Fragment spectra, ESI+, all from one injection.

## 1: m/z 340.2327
strong (>30%): 340.2318 [C15H34NO7+ precursor]
medium (5-30%): 87.0434 [C4H7O2+] 89.0593 [C4H9O2+] 131.0699 [C6H11O3+] 133.0857 [C6H13O3+] 175.0955 [C8H15O4+] 177.1111 [C8H17O4+] 209.1368 [C9H21O5+] 281.0792
weak (<5%): 221.1376 [C10H21O5+]
What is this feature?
Ion formula probably C15H34NO7+. The call may need more than this one scan. It comes off at 207 s.
Chance of each structure for C15H30O7 [M+NH4]+: C=CCOCCOCCOCCOCCOCCOCCO 15%; C=C(C)OCCOCCOCCOCCOCCOCCO 3%; none of these 82%

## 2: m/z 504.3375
strong (>30%): 89.0591 [C4H9O2+] 133.0853 [C6H13O3+]
medium (5-30%): 87.0439 [C4H7O2+] 107.0694 [C4H11O3+] 177.1114 [C8H17O4+]
weak (<5%): 131.0704 [C6H11O3+] 459.2812
Annotation?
Tentatively CCOCCOCCOCCOCCOCCOCCOCCOCCOCCOCCO (C22H46O11, [M+NH4]+). It comes off at 208 s.
Chance of each structure for C22H46O11 [M+NH4]+: CCOCCOCCOCCOCCOCCOCCOCCOCCOCCOCCO 64%; OCCOCCOCCOCCOCCCCOCCOCCOCCOCCOCCO 3%; none of these 33%

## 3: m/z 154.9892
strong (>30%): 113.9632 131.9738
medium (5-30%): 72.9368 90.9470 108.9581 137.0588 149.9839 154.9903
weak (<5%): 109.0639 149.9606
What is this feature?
Reads as inorganic or metal-containing ion. It comes off at 210 s.

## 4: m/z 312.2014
strong (>30%): 87.0436 [C4H7O2+] 89.0593 [C4H9O2+] 131.0699 [C6H11O3+] 133.0853 [C6H13O3+] 175.0958 312.2012 [C13H30NO7+ precursor]
medium (5-30%): 103.0749 [C5H11O2+] 107.0701 [C4H11O3+] 177.1118 [C8H17O4+] 209.1377 [C9H21O5+]
Identity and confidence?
C13H30NO7+; most likely C13H26O7 as [M+NH4]+. No structure assigned. It comes off at 213 s.
Chance of each structure for C13H26O7 [M+NH4]+: COCCOCCOCCOCCOCCC(=O)OC 29%; OCCOCCOCCOCCOCCOCC1CO1 4%; COCCOCCOCCOCCOCCOCC=O 4%; none of these 63%

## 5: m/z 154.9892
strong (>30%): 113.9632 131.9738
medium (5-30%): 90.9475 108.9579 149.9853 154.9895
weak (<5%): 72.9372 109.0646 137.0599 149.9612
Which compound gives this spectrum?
Reads as inorganic or metal-containing ion. It comes off at 214 s.

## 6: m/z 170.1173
strong (>30%): 128.9504 146.9609 170.1172 [C9H16NO2+ precursor]
medium (5-30%): 97.1004 [C7H13+] 107.0852 [C8H11+] 125.0957 [C8H13O+] 135.0801 [C9H11O+] 142.1223 [C8H16NO+] 152.1067 [C9H14NO+] 153.0904 [C9H13O2+]
Best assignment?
Ion formula probably C9H16NO2+. This ion alone may not settle the call. It comes off at 214 s.

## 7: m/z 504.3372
strong (>30%): 89.0592 [C4H9O2+] 133.0855 [C6H13O3+]
medium (5-30%): 87.0437 [C4H7O2+] 103.0390 [C4H7O3+] 107.0698 [C4H11O3+] 177.1117 [C8H17O4+]
weak (<5%): 90.0629 131.0705 134.0895
Identity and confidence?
C22H50NO11+; most likely C22H46O11 as [M+NH4]+. No structure assigned. Likely class: Organooxygen compounds. It comes off at 219 s.
Chance of each structure for C22H46O11 [M+NH4]+: CCOCCOCCOCCOCCOCCOCCOCCOCCOCCOCCO 10%; OCCOCCOCCOCCOCCCCOCCOCCOCCOCCOCCO 7%; none of these 83%

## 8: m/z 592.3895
strong (>30%): 89.0592 [C4H9O2+] 133.0854 [C6H13O3+]
medium (5-30%): 87.0437 [C4H7O2+] 177.1121 [C8H17O4+]
weak (<5%): 72.0045 107.0700 131.0703 [C6H11O3+] 175.0953 221.9525 222.9728
Identity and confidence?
C26H58NO13+; most likely C26H54O13 as [M+NH4]+. No structure assigned. Likely class: Organooxygen compounds. It comes off at 229 s.
Chance of each structure for C26H54O13 [M+NH4]+: CCOCCOCCOCCOCCOCCOCCOCCOCCOCCOCCOCCOCCO 43%; OCCOCCOCCOCCOCCOCCCCOCCOCCOCCOCCOCCOCCO 5%; none of these 52%

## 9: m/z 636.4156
strong (>30%): 89.0592 [C4H9O2+] 133.0853 [C6H13O3+]
medium (5-30%): 87.0436 [C4H7O2+] 131.0689 [C6H11O3+] 177.1123 [C8H17O4+] 425.4680 448.0053
weak (<5%): 64.0586 102.9773 572.8519
Annotation?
Ion formula probably C28H62NO14+. The call may need more than this one scan. It comes off at 241 s.
Chance of each structure for C28H58O14 [M+NH4]+: COCCOCCOCCOCCOCCOCCOCCOCCOCCOCCOCCOCCOCCOC 30%; none of these 70%

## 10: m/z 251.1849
strong (>30%): 59.0487 [C3H7O+] 117.0904 [C6H13O2+]
medium (5-30%): 101.0949 [C6H13O+] 149.0945 175.1320 [C9H19O3+] 191.1054 192.1090 193.0830 206.0171 219.0628
What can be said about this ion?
Tentatively Tetrapropylene glycol, CC(O)COC(C)COC(C)COC(C)CO (C12H26O5, [M+H]+). It comes off at 246 s.
Chance of each structure for C12H26O5 [M+H]+: Tetrapropylene glycol, CC(O)COC(C)COC(C)COC(C)CO 58%; CC(O)COC(C)COCC(C)OCC(C)O 5%; 3-[3-[3-(3-hydroxypropoxy)propoxy]propoxy]propan-1-ol, OCCCOCCCOCCCOCCCO 4%; 1-[2-[2-(2-hydroxypropoxy)propoxy]propoxy]propan-2-ol, CC(O)COCC(C)OCC(C)OCC(C)O 3%; CC(O)COCC(C)OC(C)COCC(C)O 3%; none of these 27%

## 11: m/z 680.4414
strong (>30%): 89.0591 [C4H9O2+] 133.0853 [C6H13O3+]
medium (5-30%): 87.0442 [C4H7O2+] 99.1156 [C7H15+] 103.0389 [C4H7O3+] 107.0699 [C4H11O3+] 131.0703 [C6H11O3+] 177.1103 305.8904 331.2376
What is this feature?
Tentatively OCCOCCOCCOCCOCCOCCOCCCCOCCOCCOCCOCCOCCOCCOCCO or a related isomer (C30H62O15, [M+NH4]+). It comes off at 251 s.
Chance of each structure for C30H62O15 [M+NH4]+: CCOCCOCCOCCOCCOCCOCCOCCOCCOCCOCCOCCOCCOCCOCCO 30%; OCCOCCOCCOCCOCCOCCOCCCCOCCOCCOCCOCCOCCOCCOCCO 17%; none of these 53%

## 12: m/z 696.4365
strong (>30%): 89.0592 [C4H9O2+ (piece *CCOCCO)] 133.0854 [C6H13O3+ (piece *CCOCCOCCO)]
medium (5-30%): 87.0434 [C4H7O2+] 107.0696 [C4H11O3+ (piece *OCCOCCO)] 131.0694 [C6H11O3+] 177.1115 [C8H17O4+ (piece *CCOCCOCCOCCO)]
weak (<5%): 175.0962 [C8H15O4+]
What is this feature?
Likely HO-PEG15-OH, OCCOCCOCCOCCOCCOCCOCCOCCOCCOCCOCCOCCOCCOCCOCCO (C30H62O16, [M+NH4]+). It comes off at 252 s.
Chance of each structure for C30H62O16 [M+NH4]+: HO-PEG15-OH, OCCOCCOCCOCCOCCOCCOCCOCCOCCOCCOCCOCCOCCOCCOCCO 89%; none of these 11%

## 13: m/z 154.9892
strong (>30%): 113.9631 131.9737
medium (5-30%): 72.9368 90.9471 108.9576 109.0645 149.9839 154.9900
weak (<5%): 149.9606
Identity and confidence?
Reads as inorganic or metal-containing ion. It comes off at 255 s.

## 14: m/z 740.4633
strong (>30%): 89.0592 [C4H9O2+ (piece *CCOCCO)] 133.0854 [C6H13O3+ (piece *CCOCCOCCO)]
medium (5-30%): 87.0435 [C4H7O2+] 107.0699 [C4H11O3+ (piece *OCCOCCO)] 131.0691 [C6H11O3+] 177.1107 [C8H17O4+ (piece *CCOCCOCCOCCO)]
weak (<5%): 117.0905 175.0945 204.9052 593.9226
Identity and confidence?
Likely HO-PEG16-OH, OCCOCCOCCOCCOCCOCCOCCOCCOCCOCCOCCOCCOCCOCCOCCOCCO (C32H66O17, [M+NH4]+). It comes off at 260 s.
Chance of each structure for C32H66O17 [M+NH4]+: HO-PEG16-OH, OCCOCCOCCOCCOCCOCCOCCOCCOCCOCCOCCOCCOCCOCCOCCOCCO 83%; none of these 17%

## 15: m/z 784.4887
strong (>30%): 89.0592 [C4H9O2+ (piece *CCOCCO)] 133.0854 [C6H13O3+ (piece *CCOCCOCCO)]
medium (5-30%): 87.0435 [C4H7O2+] 107.0702 [C4H11O3+ (piece *OCCOCCO)] 131.0703 [C6H11O3+] 177.1123 [C8H17O4+ (piece *CCOCCOCCOCCO)]
weak (<5%): 102.0027 320.9942 388.6929 631.2377
Identity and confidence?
Likely HO-PEG17-OH, OCCOCCOCCOCCOCCOCCOCCOCCOCCOCCOCCOCCOCCOCCOCCOCCOCCO (C34H70O18, [M+NH4]+). Likely class: Organooxygen compounds. It comes off at 269 s.
Chance of each structure for C34H70O18 [M+NH4]+: HO-PEG17-OH, OCCOCCOCCOCCOCCOCCOCCOCCOCCOCCOCCOCCOCCOCCOCCOCCOCCO 86%; none of these 14%

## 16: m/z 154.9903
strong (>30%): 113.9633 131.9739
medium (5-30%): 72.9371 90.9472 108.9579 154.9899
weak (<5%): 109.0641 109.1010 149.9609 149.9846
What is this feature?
Reads as inorganic or metal-containing ion. It comes off at 277 s.

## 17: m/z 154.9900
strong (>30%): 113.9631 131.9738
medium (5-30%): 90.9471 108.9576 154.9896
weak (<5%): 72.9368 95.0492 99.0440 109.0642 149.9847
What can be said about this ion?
Reads as inorganic or metal-containing ion. It comes off at 343 s.

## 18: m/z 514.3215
strong (>30%): 215.1272 [C11H19O4+]
medium (5-30%): 89.0593 [C4H9O2+] 133.0853 [C6H13O3+] 259.1535 [C13H23O5+] 303.1790 347.2054
Which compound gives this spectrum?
C23H48NO11+; most likely C23H44O11 as [M+NH4]+. No structure assigned. It comes off at 349 s.
Chance of each structure for C23H44O11 [M+NH4]+: O=C(O)CCCCCCCC(=O)OCCOCCOCCOCCOCCOCCOCCO (in silico) 15%; O=C(CCCCCCCC(=O)OCCOCCOCCOCCO)OCCOCCOCCO (in silico) 7%; none of these 78%

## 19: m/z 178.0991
strong (>30%): 178.0987 [C8H17ClNO+ precursor]
medium (5-30%): 83.0850 [C6H11+] 97.1007 [C7H13+] 125.0956 142.1222 [C8H16NO+]
weak (<5%): 55.0539 [C4H7+] 86.0596 [C4H8NO+] 100.0751 [C5H10NO+] 100.1115 [C6H14N+] 107.0849
Identity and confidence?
Tentatively 8-chlorooctanamide, NC(=O)CCCCCCCCl (C8H16ClNO, [M+H]+). It comes off at 352 s.
Chance of each structure for C8H16ClNO [M+H]+: 8-chlorooctanamide, NC(=O)CCCCCCCCl 64%; none of these 36%

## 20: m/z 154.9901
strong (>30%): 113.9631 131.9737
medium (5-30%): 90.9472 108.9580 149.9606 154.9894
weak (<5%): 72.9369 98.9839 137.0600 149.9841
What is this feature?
Reads as inorganic or metal-containing ion. It comes off at 358 s.

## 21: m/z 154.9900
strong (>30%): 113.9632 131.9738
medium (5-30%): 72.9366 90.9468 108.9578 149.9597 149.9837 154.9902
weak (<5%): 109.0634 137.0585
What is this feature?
Reads as inorganic or metal-containing ion. It comes off at 360 s.

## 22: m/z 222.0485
strong (>30%): 222.0481 [C8H17BrNO+ precursor]
medium (5-30%): 83.0850 [C6H11+] 97.1007 [C7H13+] 125.0956 142.1221 [C8H16NO+]
weak (<5%): 55.0546 [C4H7+] 86.0596 [C4H8NO+] 100.0750 [C5H10NO+] 100.1115 [C6H14N+] 107.0850 [C8H11+]
What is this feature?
Tentatively 8-bromooctanamide, NC(=O)CCCCCCCBr (C8H16BrNO, [M+H]+). It comes off at 371 s.
Chance of each structure for C8H16BrNO [M+H]+: 8-bromooctanamide, NC(=O)CCCCCCCBr 50%; none of these 50%

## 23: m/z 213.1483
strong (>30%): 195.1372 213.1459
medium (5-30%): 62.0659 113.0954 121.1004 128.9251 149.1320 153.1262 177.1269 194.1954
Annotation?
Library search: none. Tentative formulas, best first: C12H21O3+ (54% of fragment height). If C12H21O3+: main product ions: 195.1372 C12H19O2+, 177.1269 C12H17O+, 153.1262 C10H17O+, 149.1320 C11H17+, 121.1004 C9H13+, 113.0954 C7H13O+. Mass differences fit H2O to 195.1372, 2 H2O to 177.1269, C2H4O2 to 153.1262, CH2O2 + H2O to 149.1320. It comes off at 393 s.

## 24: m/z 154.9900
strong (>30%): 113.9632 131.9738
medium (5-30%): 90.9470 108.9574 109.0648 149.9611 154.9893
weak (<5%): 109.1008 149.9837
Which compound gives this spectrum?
Reads as inorganic or metal-containing ion. It comes off at 401 s.

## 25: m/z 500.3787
strong (>30%): 59.0487 [C3H7O+] 117.0905 [C6H13O2+]
medium (5-30%): 115.0747 [C6H11O2+] 175.1326 [C9H19O3+] 214.7688 233.1743 [C12H25O4+] 305.1257 306.1308
weak (<5%): 288.1160 396.0940
Annotation?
Likely PPG (8), CC(O)COC(C)COC(C)COC(C)COC(C)COC(C)COC(C)COC(C)CO (C24H50O9, [M+NH4]+). Likely class: Organooxygen compounds. It comes off at 416 s.
Chance of each structure for C24H50O9 [M+NH4]+: PPG (8), CC(O)COC(C)COC(C)COC(C)COC(C)COC(C)COC(C)COC(C)CO 83%; none of these 17%

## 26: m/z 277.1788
strong (>30%): 235.1688 [C15H23O2+] 277.1777 [C17H25O3+ precursor]
medium (5-30%): 95.0483 [C6H7O+] 231.1736 [C16H23O+]
weak (<5%): 135.1157 [C10H15+] 159.1151 199.1466 [C15H19+] 213.1637 [C16H21+] 217.1563 259.1697
Best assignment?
Ion formula probably C17H25O3+. It comes off at 426 s.

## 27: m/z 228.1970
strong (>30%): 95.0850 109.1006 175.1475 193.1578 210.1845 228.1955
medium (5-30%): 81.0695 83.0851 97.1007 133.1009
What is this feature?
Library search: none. No formula scored well. Low-mass fragments fit 109.1006 C8H13+, 97.1007 C7H13+, 95.0850 C7H11+, 83.0851 C6H11+, 81.0695 C6H9+. It comes off at 430 s.

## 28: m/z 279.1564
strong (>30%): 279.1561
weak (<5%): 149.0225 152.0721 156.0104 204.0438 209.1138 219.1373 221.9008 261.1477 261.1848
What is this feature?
Ion formula probably C14H24NaO4+. It comes off at 435 s.

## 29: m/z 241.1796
strong (>30%): 223.1688 [C14H23O2+] 241.1781 [C14H25O3+ precursor]
medium (5-30%): 121.1008 [C9H13+] 123.1163 [C9H15+] 133.1007 149.1317 [C11H17+] 155.0180 177.1632 [C13H21+] 187.1478 [C14H19+] 205.1578 [C14H21O+]
What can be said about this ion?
C14H25O3+; most likely C14H24O3 as [M+H]+. No structure assigned. It comes off at 469 s.

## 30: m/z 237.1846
strong (>30%): 237.1839 [C15H25O2+ precursor]
medium (5-30%): 107.0850 [C8H11+] 147.1163 [C11H15+] 161.1319 [C12H17+] 213.9221
weak (<5%): 111.0798 [C7H11O+] 119.0849 [C9H11+] 121.1002 [C9H13+] 133.1002 [C10H13+] 201.1640 [C15H21+]
Annotation?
C15H25O2+; most likely C15H24O2 as [M+H]+. No structure assigned. It comes off at 470 s.

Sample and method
Acquired on: Q Exactive
Run details: run type: blank
Study: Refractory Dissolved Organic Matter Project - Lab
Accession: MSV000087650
